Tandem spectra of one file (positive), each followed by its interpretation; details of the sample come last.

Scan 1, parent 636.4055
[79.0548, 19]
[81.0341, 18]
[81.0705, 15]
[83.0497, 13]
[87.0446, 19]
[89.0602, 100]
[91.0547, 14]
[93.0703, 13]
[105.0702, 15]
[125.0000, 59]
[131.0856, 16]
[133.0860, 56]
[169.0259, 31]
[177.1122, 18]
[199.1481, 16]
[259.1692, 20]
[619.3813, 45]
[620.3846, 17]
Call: Mass differences fit NH3 to 619.3813. Fragments with one fitting formula: 131.0856 C10H11+, 105.0702 C8H9+, 93.0703 C7H9+, 91.0547 C7H7+, 89.0602 C4H9O2+, 87.0446 C4H7O2+, 83.0497 C5H7O+, 81.0705 C6H9+, 81.0341 C5H5O+, 79.0548 C6H7+. Often a marker: 89.0602 (polyethylene glycol unit); isomers are possible. Observed at 4.6 min.

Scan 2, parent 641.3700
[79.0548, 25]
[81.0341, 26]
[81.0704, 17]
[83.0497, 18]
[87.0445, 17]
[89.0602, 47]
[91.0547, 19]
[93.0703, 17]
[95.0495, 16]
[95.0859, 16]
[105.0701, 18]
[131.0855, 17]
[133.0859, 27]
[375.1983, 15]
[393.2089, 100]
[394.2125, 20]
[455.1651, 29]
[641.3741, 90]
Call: Tentative formulas, best first: C37H53O9+, score 0.27. Fragments with one fitting formula: 131.0855 C10H11+, 105.0701 C8H9+, 95.0859 C7H11+, 93.0703 C7H9+, 91.0547 C7H7+, 89.0602 C4H9O2+, 87.0445 C4H7O2+, 83.0497 C5H7O+, 81.0704 C6H9+, 81.0341 C5H5O+, 79.0548 C6H7+. Often a marker: 91.0547 (benzyl or tropylium), 89.0602 (polyethylene glycol unit); isomers are possible. Observed at 4.7 min.

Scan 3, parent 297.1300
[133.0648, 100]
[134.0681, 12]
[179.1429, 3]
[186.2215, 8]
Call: No confident match or formula. Observed at 4.7 min.

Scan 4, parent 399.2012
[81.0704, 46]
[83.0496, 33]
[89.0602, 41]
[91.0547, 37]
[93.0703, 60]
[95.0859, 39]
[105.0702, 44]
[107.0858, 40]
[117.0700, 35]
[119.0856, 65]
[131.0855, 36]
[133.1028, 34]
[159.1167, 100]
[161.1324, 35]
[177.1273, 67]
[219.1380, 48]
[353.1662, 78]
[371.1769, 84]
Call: Mass differences fit C6H12O6 to 219.1380. Fragments with one fitting formula: 161.1324 C12H17+, 159.1167 C12H15+, 131.0855 C10H11+, 119.0856 C9H11+, 117.0700 C9H9+, 107.0858 C8H11+, 105.0702 C8H9+, 95.0859 C7H11+, 93.0703 C7H9+, 91.0547 C7H7+, 89.0602 C4H9O2+, 83.0496 C5H7O+, 81.0704 C6H9+. Often a marker: 91.0547 (benzyl or tropylium), 89.0602 (polyethylene glycol unit); isomers are possible. Observed at 4.7 min.

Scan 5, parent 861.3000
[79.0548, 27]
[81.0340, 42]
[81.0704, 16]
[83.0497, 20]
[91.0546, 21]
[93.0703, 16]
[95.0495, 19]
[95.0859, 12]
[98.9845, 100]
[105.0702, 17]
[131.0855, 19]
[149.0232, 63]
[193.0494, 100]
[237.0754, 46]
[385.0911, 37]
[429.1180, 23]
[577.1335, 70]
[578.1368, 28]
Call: Fragments with one fitting formula: 131.0855 C10H11+, 105.0702 C8H9+, 95.0859 C7H11+, 93.0703 C7H9+, 91.0546 C7H7+, 83.0497 C5H7O+, 81.0704 C6H9+, 81.0340 C5H5O+, 79.0548 C6H7+. Often a marker: 91.0546 (benzyl or tropylium); isomers are possible. Observed at 4.8 min.

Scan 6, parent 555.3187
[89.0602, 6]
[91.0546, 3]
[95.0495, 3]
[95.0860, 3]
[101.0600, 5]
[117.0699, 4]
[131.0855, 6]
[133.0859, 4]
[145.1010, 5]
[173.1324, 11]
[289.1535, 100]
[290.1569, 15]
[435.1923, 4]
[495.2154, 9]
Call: Fragments with one fitting formula: 173.1324 C13H17+, 145.1010 C11H13+, 131.0855 C10H11+, 89.0602 C4H9O2+. Observed at 4.8 min.

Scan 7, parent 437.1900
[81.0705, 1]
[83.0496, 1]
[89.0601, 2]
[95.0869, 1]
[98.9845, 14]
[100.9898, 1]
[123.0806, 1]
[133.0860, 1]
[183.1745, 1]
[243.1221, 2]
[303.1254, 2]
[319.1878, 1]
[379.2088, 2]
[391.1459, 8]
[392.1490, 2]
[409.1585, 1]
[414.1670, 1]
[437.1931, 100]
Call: Mass differences fit C2H4 to 409.1585. Fragments with one fitting formula: 89.0601 C4H9O2+, 83.0496 C5H7O+, 81.0705 C6H9+. Observed at 4.8 min.

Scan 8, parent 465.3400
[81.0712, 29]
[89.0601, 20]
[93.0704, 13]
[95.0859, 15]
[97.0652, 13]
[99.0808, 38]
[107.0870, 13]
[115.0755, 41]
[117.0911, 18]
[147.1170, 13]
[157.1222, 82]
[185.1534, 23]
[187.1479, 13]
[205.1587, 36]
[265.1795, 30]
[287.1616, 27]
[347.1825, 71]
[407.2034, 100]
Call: Ion formula probably C24H49O8+. Another ion of the same compound would help confirm this. (p = 0.59). Observed at 4.8 min.
Peak assignments: 205.1587 C14H21O+; 187.1479 C14H19+; 185.1534 C11H21O2+; 157.1222 C9H17O2+; 147.1170 C11H15+; 117.0911 C6H13O2+; 115.0755 C6H11O2+; 99.0808 C6H11O+; 97.0652 C6H9O+; 95.0859 C7H11+; 93.0704 C7H9+; 89.0601 C4H9O2+

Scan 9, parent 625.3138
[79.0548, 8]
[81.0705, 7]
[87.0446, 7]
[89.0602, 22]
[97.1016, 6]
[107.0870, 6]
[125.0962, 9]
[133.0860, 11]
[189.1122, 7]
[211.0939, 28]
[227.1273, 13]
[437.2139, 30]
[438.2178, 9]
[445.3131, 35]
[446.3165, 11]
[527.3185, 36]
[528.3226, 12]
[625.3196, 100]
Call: Fragments with one fitting formula: 97.1016 C7H13+, 89.0602 C4H9O2+, 87.0446 C4H7O2+, 81.0705 C6H9+, 79.0548 C6H7+. Often a marker: 89.0602 (polyethylene glycol unit); isomers are possible. Observed at 4.8 min.

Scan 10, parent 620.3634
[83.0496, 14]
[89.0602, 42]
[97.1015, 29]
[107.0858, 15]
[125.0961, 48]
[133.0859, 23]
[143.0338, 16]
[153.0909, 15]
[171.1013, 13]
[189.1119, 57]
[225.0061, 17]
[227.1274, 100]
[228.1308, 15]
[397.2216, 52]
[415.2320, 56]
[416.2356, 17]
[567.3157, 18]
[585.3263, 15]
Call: Ion formula probably C30H54NO12+. Observed at 4.9 min.
Peak assignments: 585.3263 C30H49O11+ (H2O + NH3 lost); 567.3157 C30H47O10+ (2 H2O + NH3 lost); 415.2320 C21H35O8+; 397.2216 C21H33O7+; 227.1274 C12H19O4+; 189.1119 C9H17O4+; 171.1013 C9H15O3+; 153.0909 C9H13O2+; 143.0338 C6H7O4+; 125.0961 C8H13O+; 107.0858 C8H11+; 97.1015 C7H13+; 89.0602 C4H9O2+; 83.0496 C5H7O+

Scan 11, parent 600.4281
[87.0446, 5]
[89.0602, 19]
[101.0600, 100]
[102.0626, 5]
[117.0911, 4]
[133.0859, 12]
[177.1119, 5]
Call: Likely formula C29H58O11 ([M+NH4]+, ion C29H62NO11+). (p = 0.84). Observed at 4.9 min.
Peak assignments: 117.0911 C6H13O2+; 101.0600 C5H9O2+; 89.0602 C4H9O2+; 87.0446 C4H7O2+

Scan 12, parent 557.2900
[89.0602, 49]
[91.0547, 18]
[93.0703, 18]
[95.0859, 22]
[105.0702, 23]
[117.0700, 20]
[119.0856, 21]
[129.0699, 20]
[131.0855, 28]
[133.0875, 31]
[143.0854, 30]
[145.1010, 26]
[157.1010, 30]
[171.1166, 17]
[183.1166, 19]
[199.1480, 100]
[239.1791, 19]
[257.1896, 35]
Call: Fragments with one fitting formula: 171.1166 C13H15+, 157.1010 C12H13+, 145.1010 C11H13+, 143.0854 C11H11+, 131.0855 C10H11+, 129.0699 C10H9+, 119.0856 C9H11+, 117.0700 C9H9+, 105.0702 C8H9+, 95.0859 C7H11+, 93.0703 C7H9+, 91.0547 C7H7+, 89.0602 C4H9O2+. Often a marker: 91.0547 (benzyl or tropylium), 89.0602 (polyethylene glycol unit); isomers are possible. Observed at 4.9 min.

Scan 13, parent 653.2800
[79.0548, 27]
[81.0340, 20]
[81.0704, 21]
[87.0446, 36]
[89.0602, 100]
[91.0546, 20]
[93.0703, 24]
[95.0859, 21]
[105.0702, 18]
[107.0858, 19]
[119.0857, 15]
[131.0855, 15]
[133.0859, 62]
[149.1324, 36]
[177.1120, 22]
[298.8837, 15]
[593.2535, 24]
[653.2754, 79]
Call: Tentative formulas, best first: C32H45O14+, score 0.37. Fragments with one fitting formula: 149.1324 C11H17+, 131.0855 C10H11+, 119.0857 C9H11+, 107.0858 C8H11+, 105.0702 C8H9+, 95.0859 C7H11+, 93.0703 C7H9+, 91.0546 C7H7+, 89.0602 C4H9O2+, 87.0446 C4H7O2+, 81.0704 C6H9+, 81.0340 C5H5O+, 79.0548 C6H7+. Often a marker: 91.0546 (benzyl or tropylium), 89.0602 (polyethylene glycol unit); isomers are possible. Observed at 4.9 min.

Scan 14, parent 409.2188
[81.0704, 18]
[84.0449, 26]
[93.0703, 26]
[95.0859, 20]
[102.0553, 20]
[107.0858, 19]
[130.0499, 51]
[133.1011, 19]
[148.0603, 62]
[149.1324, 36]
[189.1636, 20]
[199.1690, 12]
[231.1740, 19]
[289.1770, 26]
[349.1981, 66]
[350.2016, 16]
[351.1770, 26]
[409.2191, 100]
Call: Likely formula C20H34O7 ([M+Na]+, ion C20H34NaO7+). This scan alone may not settle the call. (p = 0.90). Observed at 5.0 min.
Peak assignments: 409.2191 C20H34NaO7+ precursor; 351.1770 C17H28NaO6+ (C3H6O lost); 349.1981 C18H30NaO5+ (C2H4O2 lost); 289.1770 C16H26NaO3+; 231.1740 C16H23O+; 199.1690 C12H23O2+; 189.1636 C14H21+; 149.1324 C11H17+; 107.0858 C8H11+; 95.0859 C7H11+; 93.0703 C7H9+; 81.0704 C6H9+

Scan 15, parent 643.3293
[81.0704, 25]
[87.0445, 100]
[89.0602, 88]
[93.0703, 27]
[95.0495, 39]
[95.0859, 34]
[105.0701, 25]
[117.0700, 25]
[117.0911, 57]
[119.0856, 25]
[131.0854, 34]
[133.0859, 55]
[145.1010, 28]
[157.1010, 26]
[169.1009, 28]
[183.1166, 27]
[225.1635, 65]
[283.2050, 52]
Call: Likely formula C32H50O13 ([M+H]+, ion C32H51O13+). (p = 0.83). Observed at 5.0 min.
Peak assignments: 283.2050 C20H27O+; 225.1635 C17H21+; 183.1166 C14H15+; 169.1009 C13H13+; 157.1010 C12H13+; 145.1010 C11H13+; 131.0854 C10H11+; 119.0856 C9H11+; 117.0911 C6H13O2+; 117.0700 C9H9+; 105.0701 C8H9+; 95.0859 C7H11+; 95.0495 C6H7O+; 93.0703 C7H9+; 89.0602 C4H9O2+; 87.0445 C4H7O2+; 81.0704 C6H9+

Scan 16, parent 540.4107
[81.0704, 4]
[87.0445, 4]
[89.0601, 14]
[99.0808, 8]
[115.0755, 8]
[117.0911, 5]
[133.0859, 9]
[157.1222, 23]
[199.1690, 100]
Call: Ion formula probably C27H58NO9+. (p = 0.54). Observed at 5.0 min.
Candidates for C27H54O9 [M+NH4]+, with the chance of each: CCCCCCCCCC(=O)OCCOCCOCCOCCOCCOCCOCCOC(C)C: 33%; none of these: 67%
Peak assignments: 199.1690 C12H23O2+; 157.1222 C9H17O2+; 117.0911 C6H13O2+; 115.0755 C6H11O2+; 99.0808 C6H11O+; 89.0601 C4H9O2+

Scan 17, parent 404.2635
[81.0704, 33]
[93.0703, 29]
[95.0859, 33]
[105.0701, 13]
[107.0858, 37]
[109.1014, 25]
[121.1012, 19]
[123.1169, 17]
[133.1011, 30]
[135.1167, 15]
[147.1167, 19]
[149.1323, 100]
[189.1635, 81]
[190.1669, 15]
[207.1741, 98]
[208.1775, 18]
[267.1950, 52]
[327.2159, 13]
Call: Likely formula C20H34O7 ([M+NH4]+, ion C20H38NO7+). This scan alone may not settle the call. (p = 0.82). Observed at 5.0 min.
Peak assignments: 327.2159 C18H31O5+ (C2H7NO2 lost); 267.1950 C16H27O3+; 207.1741 C14H23O+; 189.1635 C14H21+; 149.1323 C11H17+; 147.1167 C11H15+; 135.1167 C10H15+; 123.1169 C9H15+; 121.1012 C9H13+; 109.1014 C8H13+; 107.0858 C8H11+; 105.0701 C8H9+; 95.0859 C7H11+; 93.0703 C7H9+; 81.0704 C6H9+

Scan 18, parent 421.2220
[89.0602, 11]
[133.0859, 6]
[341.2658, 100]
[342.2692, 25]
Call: [M+Na]+ of C18H38O7S; probably 2-[2-(2-dodecoxyethoxy)ethoxy]ethyl hydrogen sulfate, CCCCCCCCCCCCOCCOCCOCCOS(=O)(=O)O or a near isomer. (p = 0.71). Observed at 5.1 min.
Candidates for C18H38O7S [M+Na]+, with the chance of each: 2-[2-(2-dodecoxyethoxy)ethoxy]ethyl hydrogen sulfate, CCCCCCCCCCCCOCCOCCOCCOS(=O)(=O)O: 71%; none of these: 29%
Peak assignments: 341.2658 C18H38NaO4+ (SO3 lost); 89.0602 C4H9O2+

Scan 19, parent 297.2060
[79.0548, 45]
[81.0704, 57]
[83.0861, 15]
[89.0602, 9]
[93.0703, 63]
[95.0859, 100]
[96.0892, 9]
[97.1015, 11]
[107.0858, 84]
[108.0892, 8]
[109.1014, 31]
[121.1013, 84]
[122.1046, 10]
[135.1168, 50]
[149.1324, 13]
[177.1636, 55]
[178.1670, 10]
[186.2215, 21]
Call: Tentative formulas, best first: C17H29O4+, score 0.70. If right, neutral C17H28O4, [M+H]+. If C17H29O4+: peaks explained: 177.1636 C13H21+, 149.1324 C11H17+, 135.1168 C10H15+, 121.1013 C9H13+, 109.1014 C8H13+, 107.0858 C8H11+, 97.1015 C7H13+, 95.0859 C7H11+, 93.0703 C7H9+, 83.0861 C6H11+, 81.0704 C6H9+, 79.0548 C6H7+. Observed at 5.1 min.

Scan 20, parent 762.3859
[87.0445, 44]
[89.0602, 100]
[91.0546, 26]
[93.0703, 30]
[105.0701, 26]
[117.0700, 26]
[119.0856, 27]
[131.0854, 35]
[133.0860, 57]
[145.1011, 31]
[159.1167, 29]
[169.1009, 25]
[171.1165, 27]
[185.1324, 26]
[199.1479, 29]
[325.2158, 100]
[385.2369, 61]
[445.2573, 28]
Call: Fragments with one fitting formula: 171.1165 C13H15+, 169.1009 C13H13+, 159.1167 C12H15+, 145.1011 C11H13+, 131.0854 C10H11+, 119.0856 C9H11+, 117.0700 C9H9+, 105.0701 C8H9+, 93.0703 C7H9+, 91.0546 C7H7+, 89.0602 C4H9O2+, 87.0445 C4H7O2+. Often a marker: 91.0546 (benzyl or tropylium), 89.0602 (polyethylene glycol unit); isomers are possible. Observed at 5.1 min.

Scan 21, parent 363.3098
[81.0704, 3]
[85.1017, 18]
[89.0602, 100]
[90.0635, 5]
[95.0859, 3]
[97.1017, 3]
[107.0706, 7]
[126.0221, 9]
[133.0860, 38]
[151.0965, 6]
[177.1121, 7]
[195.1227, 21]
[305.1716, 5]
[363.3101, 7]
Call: Tentatively 3,6,9,12-Tetraoxatetracosan-1-ol, CCCCCCCCCCCCOCCOCCOCCOCCO or a related isomer (C20H42O5, [M+H]+). (p = 0.58). Observed at 5.1 min.
Candidates for C20H42O5 [M+H]+, with the chance of each: 3,6,9,12-Tetraoxatetracosan-1-ol, CCCCCCCCCCCCOCCOCCOCCOCCO: 30%; 2-[2-[2-[2-(3-methylundecoxy)ethoxy]ethoxy]ethoxy]ethanol, CCCCCCCCC(C)CCOCCOCCOCCOCCO: 3%; none of these: 67%
Peak assignments: 363.3101 C20H43O5+ precursor; 195.1227 C8H19O5+; 151.0965 C6H15O4+; 107.0706 C4H11O3+; 85.1017 C6H13+

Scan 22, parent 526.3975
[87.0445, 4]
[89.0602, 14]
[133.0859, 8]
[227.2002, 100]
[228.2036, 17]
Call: [M+NH4]+ of C26H52O9; probably CCCCCCCCCCCC(=O)OCCOCCOCCOCCOCCOCCOCCO or a near isomer. (p = 0.72). Observed at 5.3 min.
Candidates for C26H52O9 [M+NH4]+, with the chance of each: CCCCCCCCCCCC(=O)OCCOCCOCCOCCOCCOCCOCCO: 72%; none of these: 28%
Peak assignments: 227.2002 C14H27O2+; 89.0602 C4H9O2+

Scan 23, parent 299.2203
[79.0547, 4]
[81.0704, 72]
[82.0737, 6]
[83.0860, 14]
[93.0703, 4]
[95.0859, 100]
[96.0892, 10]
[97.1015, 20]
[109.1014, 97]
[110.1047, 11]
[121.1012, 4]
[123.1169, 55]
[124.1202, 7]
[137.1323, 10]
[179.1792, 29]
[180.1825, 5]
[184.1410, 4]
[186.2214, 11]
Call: Likely formula C17H30O4 ([M+H]+, ion C17H31O4+). (p = 0.82). Observed at 5.4 min.
Peak assignments: 179.1792 C13H23+; 137.1323 C10H17+; 123.1169 C9H15+; 121.1012 C9H13+; 109.1014 C8H13+; 97.1015 C7H13+; 95.0859 C7H11+; 93.0703 C7H9+; 83.0860 C6H11+; 81.0704 C6H9+

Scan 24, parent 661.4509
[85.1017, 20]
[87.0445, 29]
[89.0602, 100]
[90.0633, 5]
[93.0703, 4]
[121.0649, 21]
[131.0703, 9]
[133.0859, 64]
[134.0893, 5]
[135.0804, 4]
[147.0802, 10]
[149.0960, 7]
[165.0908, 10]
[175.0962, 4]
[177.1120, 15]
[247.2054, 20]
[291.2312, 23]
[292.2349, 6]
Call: Tentatively CCCCCCCCCc1ccc(OCCOCCOCCOCCOCCOCCOCCOCCOCCOCCO)cc1 or a related isomer (C35H64O11, [M+H]+). (p = 0.52). Observed at 5.4 min.
Candidates for C35H64O11 [M+H]+, with the chance of each: CCCCCCCCCc1ccc(OCCOCCOCCOCCOCCOCCOCCOCCOCCOCCO)cc1: 28%; CC(C)C(C)CC(C)(C)c1ccc(OCCOCCOCCOCCOCCOCCOCCOCCOCCOCCO)cc1: 7%; CCCCCCC(C)(C)c1ccc(OCCOCCOCCOCCOCCOCCOCCOCCOCCOCCO)cc1: 3%; CCC(C)CCC(CC)c1ccc(OCCOCCOCCOCCOCCOCCOCCOCCOCCOCCO)cc1: 3%; CC(C)CCCCCCc1ccc(OCCOCCOCCOCCOCCOCCOCCOCCOCCOCCO)cc1: 3%; none of these: 56%
Peak assignments: 291.2312 C19H31O2+; 247.2054 C17H27O+; 165.0908 C10H13O2+; 149.0960 C10H13O+; 147.0802 C10H11O+; 131.0703 C6H11O3+; 121.0649 C8H9O+; 93.0703 C7H9+; 89.0602 C4H9O2+; 87.0445 C4H7O2+; 85.1017 C6H13+

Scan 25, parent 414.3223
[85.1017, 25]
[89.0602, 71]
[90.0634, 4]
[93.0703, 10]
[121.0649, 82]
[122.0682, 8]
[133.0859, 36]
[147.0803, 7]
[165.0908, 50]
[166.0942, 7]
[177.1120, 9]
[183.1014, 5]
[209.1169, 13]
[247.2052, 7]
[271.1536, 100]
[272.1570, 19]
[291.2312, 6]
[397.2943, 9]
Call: Likely formula C23H40O5 ([M+NH4]+, ion C23H44NO5+). (p = 0.98). Observed at 5.4 min.
Candidates for C23H40O5 [M+NH4]+, with the chance of each: CCCCCCC(C)(C)c1ccc(OCCOCCOCCOCCO)cc1: 30%; none of these: 70%
Peak assignments: 397.2943 C23H41O5+ (NH3 lost); 271.1536 C14H23O5+; 209.1169 C12H17O3+; 183.1014 C10H15O3+; 165.0908 C10H13O2+; 147.0803 C10H11O+; 121.0649 C8H9O+; 93.0703 C7H9+; 85.1017 C6H13+

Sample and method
Organism: Homo sapiens
Mass spectrometer: Q Exactive
Preparation in this study: Dry skin swabs extracted and analysed by LC-MS on a Q Exactive; injection and extraction blanks included.
Time: 4 days since placement
Clinical group: pre rupture
Material: skin swab, left hip (dry swab)
Project: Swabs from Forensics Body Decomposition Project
Keywords: Corpse, Swab, Decomposition
